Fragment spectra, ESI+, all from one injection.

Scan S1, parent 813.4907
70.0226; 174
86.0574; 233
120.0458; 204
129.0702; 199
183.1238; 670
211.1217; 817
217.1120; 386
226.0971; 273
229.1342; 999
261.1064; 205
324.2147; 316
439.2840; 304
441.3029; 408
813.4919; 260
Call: No annotation. Observed at 214 s.

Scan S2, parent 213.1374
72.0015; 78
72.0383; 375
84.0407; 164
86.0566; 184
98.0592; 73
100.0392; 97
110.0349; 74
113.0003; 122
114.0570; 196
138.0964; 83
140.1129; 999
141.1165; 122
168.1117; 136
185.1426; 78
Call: Unknown. Observed at 178 s.

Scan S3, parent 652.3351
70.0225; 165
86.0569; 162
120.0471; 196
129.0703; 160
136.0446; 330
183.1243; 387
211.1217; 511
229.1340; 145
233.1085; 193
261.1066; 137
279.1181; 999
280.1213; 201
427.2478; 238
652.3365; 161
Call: Unknown. Observed at 174 s.

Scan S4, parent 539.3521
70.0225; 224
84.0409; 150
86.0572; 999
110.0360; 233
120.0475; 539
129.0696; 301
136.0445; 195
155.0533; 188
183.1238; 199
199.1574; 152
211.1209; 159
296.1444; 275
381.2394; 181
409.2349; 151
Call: No annotation. Observed at 203 s.

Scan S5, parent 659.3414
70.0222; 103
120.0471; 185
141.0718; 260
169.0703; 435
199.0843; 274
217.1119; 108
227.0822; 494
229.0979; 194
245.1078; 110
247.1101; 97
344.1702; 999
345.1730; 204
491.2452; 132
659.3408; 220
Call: Best ion formula, uncertain: C32H47N6O9+. The call may need more than this one scan. Observed at 179 s.
Possible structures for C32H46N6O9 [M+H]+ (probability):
- CC(N)C(=O)N1CCCC1C(=O)NC(Cc1ccccc1)C(=O)N1CCCC1C(=O)NC(CCC(=O)O)C(=O)NC(C(=O)O)C(C)C (in silico): 13%
- something else: 87%
Peak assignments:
- 169.0703: C5H13O6+
- 227.0822: C13H11N2O2+
- 229.0979: C13H13N2O2+
- 245.1078: C17H13N2+
- 659.3408: C32H47N6O9+ precursor

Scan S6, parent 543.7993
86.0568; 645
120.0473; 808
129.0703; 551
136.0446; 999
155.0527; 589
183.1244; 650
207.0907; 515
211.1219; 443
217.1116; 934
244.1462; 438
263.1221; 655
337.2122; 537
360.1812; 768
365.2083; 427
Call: Not annotated. Observed at 180 s.

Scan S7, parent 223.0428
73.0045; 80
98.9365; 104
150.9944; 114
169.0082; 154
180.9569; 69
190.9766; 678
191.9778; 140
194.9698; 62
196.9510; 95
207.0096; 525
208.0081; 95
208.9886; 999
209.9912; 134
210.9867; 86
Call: Reads as inorganic or metal-containing ion. A better scan would help confirm this. Observed at 241 s.

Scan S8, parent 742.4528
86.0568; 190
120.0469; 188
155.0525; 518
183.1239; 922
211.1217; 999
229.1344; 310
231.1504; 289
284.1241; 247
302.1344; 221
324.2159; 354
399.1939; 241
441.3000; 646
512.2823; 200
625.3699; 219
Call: Not annotated. Observed at 214 s.

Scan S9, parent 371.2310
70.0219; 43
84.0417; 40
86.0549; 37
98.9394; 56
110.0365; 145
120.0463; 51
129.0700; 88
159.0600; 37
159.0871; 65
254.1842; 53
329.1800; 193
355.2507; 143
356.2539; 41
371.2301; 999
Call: Unassigned. Observed at 248 s.

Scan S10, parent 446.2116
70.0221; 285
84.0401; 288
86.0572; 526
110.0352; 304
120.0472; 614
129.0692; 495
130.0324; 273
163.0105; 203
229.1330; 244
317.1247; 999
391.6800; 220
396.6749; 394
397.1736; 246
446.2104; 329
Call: Not annotated. Observed at 222 s.

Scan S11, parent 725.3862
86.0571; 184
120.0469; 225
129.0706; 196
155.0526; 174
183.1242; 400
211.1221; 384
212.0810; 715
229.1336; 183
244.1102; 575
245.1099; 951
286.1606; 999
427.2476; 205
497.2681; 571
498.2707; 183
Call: Not annotated. Observed at 172 s.

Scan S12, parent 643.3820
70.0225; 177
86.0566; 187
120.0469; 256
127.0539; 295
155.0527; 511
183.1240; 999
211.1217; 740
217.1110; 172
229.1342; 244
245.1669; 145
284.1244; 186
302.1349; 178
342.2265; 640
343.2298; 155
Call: Small ions: 127.0539 C10H7+. Observed at 207 s.

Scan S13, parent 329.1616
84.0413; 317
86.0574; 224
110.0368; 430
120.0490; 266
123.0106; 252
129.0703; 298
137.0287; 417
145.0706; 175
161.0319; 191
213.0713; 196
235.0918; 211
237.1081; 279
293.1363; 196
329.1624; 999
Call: Not annotated. Observed at 215 s.

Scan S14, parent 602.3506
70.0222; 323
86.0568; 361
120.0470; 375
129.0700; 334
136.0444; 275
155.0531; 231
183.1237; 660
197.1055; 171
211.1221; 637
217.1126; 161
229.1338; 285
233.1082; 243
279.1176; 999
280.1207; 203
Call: No confident match or formula. Observed at 185 s.

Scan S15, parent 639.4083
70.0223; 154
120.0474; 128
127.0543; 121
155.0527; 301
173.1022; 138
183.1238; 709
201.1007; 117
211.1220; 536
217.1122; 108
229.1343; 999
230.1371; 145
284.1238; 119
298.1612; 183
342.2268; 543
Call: Small ions: 127.0543 C10H7+. Observed at 202 s.

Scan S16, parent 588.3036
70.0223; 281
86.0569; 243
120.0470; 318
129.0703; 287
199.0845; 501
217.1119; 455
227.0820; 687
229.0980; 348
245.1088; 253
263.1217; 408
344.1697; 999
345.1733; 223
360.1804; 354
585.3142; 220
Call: No annotation. Observed at 175 s.

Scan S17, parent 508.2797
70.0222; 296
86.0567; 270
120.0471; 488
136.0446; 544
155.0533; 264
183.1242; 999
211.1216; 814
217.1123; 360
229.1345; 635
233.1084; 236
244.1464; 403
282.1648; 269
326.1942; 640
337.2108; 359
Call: No confident match or formula. Observed at 181 s.

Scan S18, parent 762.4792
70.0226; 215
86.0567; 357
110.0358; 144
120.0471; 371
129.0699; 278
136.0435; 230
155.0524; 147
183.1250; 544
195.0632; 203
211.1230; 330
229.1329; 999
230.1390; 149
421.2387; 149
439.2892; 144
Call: Not annotated. Observed at 228 s.

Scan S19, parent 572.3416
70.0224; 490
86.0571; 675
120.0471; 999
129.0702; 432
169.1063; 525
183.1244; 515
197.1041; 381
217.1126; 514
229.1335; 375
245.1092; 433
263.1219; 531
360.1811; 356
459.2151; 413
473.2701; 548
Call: Unassigned. Observed at 198 s.

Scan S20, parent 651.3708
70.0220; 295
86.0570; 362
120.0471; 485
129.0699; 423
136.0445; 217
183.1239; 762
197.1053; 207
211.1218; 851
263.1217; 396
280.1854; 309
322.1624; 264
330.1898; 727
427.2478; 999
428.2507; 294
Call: Not annotated. Observed at 190 s.

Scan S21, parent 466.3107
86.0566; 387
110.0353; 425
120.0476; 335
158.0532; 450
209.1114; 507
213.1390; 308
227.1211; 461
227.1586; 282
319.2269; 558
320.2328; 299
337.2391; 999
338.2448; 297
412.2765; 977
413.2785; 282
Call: Tentative formulas, best first: C25H44N3O3S+ 0.20. Neutral losses: 3 H2O to 412.2765. Observed at 231 s.

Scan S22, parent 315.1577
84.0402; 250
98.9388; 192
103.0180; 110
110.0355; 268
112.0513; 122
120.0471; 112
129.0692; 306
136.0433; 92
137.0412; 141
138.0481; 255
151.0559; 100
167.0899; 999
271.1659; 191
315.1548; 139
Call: Neutral losses: CO2 to 271.1659. Observed at 246 s.

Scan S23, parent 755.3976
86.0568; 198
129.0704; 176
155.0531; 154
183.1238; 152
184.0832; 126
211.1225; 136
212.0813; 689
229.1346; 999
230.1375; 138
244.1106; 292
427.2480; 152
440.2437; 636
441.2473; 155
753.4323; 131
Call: No confident match or formula. Observed at 172 s.

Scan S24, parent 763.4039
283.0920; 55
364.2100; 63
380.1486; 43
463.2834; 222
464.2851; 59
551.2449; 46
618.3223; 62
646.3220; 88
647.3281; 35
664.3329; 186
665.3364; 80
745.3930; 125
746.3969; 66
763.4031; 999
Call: Neutral losses: H2O to 745.3930. Observed at 238 s.

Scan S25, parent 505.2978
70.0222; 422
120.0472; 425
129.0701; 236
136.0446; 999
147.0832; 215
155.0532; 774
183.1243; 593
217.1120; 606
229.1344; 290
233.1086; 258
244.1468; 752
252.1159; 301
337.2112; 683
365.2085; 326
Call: Not annotated. Observed at 179 s.

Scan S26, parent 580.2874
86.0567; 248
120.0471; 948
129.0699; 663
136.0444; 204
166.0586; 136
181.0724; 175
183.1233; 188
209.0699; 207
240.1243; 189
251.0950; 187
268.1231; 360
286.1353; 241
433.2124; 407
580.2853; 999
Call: No confident match or formula. Observed at 181 s.

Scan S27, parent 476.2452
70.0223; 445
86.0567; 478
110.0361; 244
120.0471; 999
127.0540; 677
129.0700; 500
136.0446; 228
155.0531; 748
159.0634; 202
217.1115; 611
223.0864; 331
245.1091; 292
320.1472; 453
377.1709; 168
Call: Small ions: 127.0540 C10H7+. Observed at 169 s.

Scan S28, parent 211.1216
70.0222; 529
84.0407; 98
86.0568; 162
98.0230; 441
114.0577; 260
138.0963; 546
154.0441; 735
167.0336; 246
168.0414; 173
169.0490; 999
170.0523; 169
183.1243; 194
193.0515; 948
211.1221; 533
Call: No confident match or formula. Observed at 245 s.

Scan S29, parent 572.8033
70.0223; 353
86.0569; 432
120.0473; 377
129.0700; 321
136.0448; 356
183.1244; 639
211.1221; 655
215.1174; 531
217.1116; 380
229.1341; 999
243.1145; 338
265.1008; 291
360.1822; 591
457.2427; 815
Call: Unknown. Observed at 182 s.

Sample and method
Organism or sample type: Paenibacillus
Instrument: impact HD
This injection: time: 96 h; medium: Nutrient Broth; material: bacterial culture extract; treatment: coffee extract
Study: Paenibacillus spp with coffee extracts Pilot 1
